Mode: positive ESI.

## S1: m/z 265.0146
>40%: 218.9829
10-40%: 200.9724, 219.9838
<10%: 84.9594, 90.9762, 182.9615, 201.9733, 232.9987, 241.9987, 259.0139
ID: Likely inorganic or metal-containing ion. Retention 6.3 min.

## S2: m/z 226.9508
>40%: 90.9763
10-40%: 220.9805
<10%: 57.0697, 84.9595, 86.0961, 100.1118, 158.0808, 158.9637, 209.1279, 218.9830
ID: Not annotated. Retention 6.2 min.

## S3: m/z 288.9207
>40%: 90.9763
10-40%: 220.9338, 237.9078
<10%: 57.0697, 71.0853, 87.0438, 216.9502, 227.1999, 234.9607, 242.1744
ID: Small ions: 87.0438 C4H7O2+, 71.0853 C5H11+, 57.0697 C4H9+. Retention 6.1 min.

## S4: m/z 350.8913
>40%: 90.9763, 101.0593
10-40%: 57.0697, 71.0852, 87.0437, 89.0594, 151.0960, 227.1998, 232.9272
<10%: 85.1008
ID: Small ions: 101.0593 C5H9O2+, 89.0594 C4H9O2+, 87.0437 C4H7O2+, 85.1008 C6H13+, 71.0852 C5H11+, 57.0697 C4H9+. Commonly read as 89.0594 (polyethylene glycol unit), though other structures fit. Retention 6.3 min.

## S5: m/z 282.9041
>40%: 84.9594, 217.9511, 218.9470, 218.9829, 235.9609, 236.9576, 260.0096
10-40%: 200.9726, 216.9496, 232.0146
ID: Likely inorganic or metal-containing ion. Retention 6.3 min.

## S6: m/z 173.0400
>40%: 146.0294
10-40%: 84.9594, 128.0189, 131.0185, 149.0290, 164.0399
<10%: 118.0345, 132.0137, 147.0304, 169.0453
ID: Likely magnesium adduct ion: MgC4H9N2O4+. Retention 6.3 min.

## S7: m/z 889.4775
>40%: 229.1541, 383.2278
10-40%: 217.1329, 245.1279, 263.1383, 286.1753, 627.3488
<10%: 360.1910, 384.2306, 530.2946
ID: Tentatively CCC(C)C(NC(=O)C1CCCN1C(=O)CNC(=O)C1CCCN1C(=O)C(Cc1ccccc1)NC(=O)C1CCCN1C(=O)C(Cc1ccc(O)cc1)NC(=O)C(N)C(C)C)C(=O)O or a related isomer (C46H64N8O10, [M+H]+). Retention 6.1 min.
Peaks:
217.1329 C13H17N2O+
229.1541 C11H21N2O3+
245.1279 C14H17N2O2+
263.1383 C14H19N2O3+
286.1753 C13H24N3O4+
Possible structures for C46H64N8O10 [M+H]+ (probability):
CCC(C)C(NC(=O)C1CCCN1C(=O)CNC(=O)C1CCCN1C(=O)C(Cc1ccccc1)NC(=O)C1CCCN1C(=O)C(Cc1ccc(O)cc1)NC(=O)C(N)C(C)C)C(=O)O, p=21%
none of these, p=79%

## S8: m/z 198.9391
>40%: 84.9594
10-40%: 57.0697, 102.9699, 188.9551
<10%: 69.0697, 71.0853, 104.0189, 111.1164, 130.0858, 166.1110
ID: Likely calcium adduct ion: CaCH3O9+. Retention 6.4 min.

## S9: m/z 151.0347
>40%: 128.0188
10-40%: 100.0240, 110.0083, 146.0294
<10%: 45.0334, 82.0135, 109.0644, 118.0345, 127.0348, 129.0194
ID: Likely magnesium adduct ion: MgC5H7N2O2+. Retention 6.3 min.

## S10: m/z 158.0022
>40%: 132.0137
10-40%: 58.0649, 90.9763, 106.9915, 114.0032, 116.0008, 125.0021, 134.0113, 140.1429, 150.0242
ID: No confident match or formula. Retention 6.3 min.

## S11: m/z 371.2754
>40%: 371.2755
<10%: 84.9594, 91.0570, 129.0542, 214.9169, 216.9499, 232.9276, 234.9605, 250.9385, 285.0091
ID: Small ions: 129.0542 C6H9O3+. Retention 6.3 min.

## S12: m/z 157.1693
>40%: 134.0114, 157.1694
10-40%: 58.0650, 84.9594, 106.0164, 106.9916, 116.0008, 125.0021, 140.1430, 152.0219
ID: C9H21N2+; most likely C9H20N2 as [M+H]+. No structure assigned. Some main peaks are unassigned, so the spectrum may be mixed. Retention 6.1 min.

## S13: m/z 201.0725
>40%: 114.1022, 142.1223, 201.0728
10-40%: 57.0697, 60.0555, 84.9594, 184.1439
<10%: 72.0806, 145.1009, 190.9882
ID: Small ions: 57.0697 C4H9+. Retention 6.2 min.

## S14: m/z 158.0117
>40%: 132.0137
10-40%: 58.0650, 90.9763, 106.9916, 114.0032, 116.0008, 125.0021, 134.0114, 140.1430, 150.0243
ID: Losses from the precursor: C2H2O to 116.0008. Retention 6.2 min.

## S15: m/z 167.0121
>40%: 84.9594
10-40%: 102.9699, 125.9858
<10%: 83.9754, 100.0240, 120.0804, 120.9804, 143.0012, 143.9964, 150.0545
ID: Likely inorganic or metal-containing ion. Retention 6.2 min.

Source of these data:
Organism or sample type: Archangium primigenium
MS platform: Orbitrap Fusion
Run details: method: Orbitrap Fusion
Dataset: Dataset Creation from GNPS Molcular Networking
Keywords: Archangium
Accession: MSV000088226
